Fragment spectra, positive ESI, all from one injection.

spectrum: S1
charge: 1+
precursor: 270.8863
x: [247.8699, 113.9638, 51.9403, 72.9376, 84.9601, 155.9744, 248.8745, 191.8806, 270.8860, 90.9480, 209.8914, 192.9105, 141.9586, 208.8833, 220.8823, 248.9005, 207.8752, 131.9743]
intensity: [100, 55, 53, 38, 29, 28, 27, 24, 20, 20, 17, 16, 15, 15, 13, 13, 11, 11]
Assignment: Reads as inorganic or metal-containing ion. Retention 16 s.

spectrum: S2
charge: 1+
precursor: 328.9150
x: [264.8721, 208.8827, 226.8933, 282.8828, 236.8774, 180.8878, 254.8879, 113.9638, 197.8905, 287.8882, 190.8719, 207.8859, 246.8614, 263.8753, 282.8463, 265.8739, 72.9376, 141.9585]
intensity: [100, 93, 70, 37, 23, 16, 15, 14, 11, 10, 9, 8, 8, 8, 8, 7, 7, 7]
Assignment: Reads as inorganic or metal-containing ion. Retention 16 s.

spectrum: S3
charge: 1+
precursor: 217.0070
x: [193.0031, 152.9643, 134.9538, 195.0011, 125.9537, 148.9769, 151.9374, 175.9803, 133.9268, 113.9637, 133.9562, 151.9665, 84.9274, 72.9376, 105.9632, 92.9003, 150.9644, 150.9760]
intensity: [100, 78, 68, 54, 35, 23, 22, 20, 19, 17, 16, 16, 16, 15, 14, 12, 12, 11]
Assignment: Reads as inorganic or metal-containing ion. Retention 16 s.

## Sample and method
Acquired on: Q Exactive Plus
Preparation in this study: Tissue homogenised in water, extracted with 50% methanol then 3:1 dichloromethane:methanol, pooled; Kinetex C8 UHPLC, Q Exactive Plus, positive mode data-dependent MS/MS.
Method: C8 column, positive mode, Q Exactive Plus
Run type: pooled QC
Study: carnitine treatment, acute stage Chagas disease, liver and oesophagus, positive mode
